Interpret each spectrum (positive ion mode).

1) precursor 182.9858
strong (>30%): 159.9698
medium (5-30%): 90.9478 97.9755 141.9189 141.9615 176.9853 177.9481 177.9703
Likely inorganic or metal-containing ion. Retention 1.1 min.

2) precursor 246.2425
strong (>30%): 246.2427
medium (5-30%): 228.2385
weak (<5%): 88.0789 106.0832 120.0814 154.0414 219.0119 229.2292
The ion is C14H32NO2+. A better scan would help confirm this. Retention 4.0 min.

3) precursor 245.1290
strong (>30%): 245.1299 [precursor]
medium (5-30%): 124.0752 [C7H10NO+] 154.0815 172.1121 [C12H14N+ (loss of C2H3NO2)]
Tentative composition C14H17N2O2+. A better scan would help confirm this. Retention 6.7 min.

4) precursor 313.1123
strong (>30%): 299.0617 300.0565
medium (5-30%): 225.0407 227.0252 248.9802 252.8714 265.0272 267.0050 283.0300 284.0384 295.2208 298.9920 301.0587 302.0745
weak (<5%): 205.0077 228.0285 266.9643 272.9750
Likely siloxane background ion. Retention 7.2 min.

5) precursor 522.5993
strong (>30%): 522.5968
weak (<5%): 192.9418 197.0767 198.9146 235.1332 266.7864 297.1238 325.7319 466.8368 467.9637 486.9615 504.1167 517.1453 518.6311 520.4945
Tentative composition C36H76N+. A better scan would help confirm this. Retention 7.7 min.

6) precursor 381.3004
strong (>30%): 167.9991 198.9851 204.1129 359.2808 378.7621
Tentative composition C21H42NaO4+. Another ion of the same compound would help confirm this. Retention 7.9 min.

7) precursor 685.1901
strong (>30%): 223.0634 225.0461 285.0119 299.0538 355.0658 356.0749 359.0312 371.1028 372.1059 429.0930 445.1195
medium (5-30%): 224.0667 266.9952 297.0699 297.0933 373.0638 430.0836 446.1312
Likely siloxane background ion. Retention 8.7 min.

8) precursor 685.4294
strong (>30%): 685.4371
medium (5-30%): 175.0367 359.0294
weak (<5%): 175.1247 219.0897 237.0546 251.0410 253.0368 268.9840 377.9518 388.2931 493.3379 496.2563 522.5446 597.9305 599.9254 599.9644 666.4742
Tentative composition C42H63NaO4P+. Another ion of the same compound would help confirm this. Retention 9.0 min.

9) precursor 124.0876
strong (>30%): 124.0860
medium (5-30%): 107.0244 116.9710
Tentative composition C6H10N3+. May be an in-source fragment. Retention 9.3 min.

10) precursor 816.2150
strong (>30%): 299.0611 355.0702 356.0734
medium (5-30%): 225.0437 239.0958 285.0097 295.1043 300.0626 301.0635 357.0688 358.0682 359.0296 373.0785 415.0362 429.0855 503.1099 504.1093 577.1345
Likely siloxane background ion. Retention 9.5 min.

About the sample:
Acquired on: maXis
Run type: blank
Data set: Staphylococcus healthy skin isolates
Accession: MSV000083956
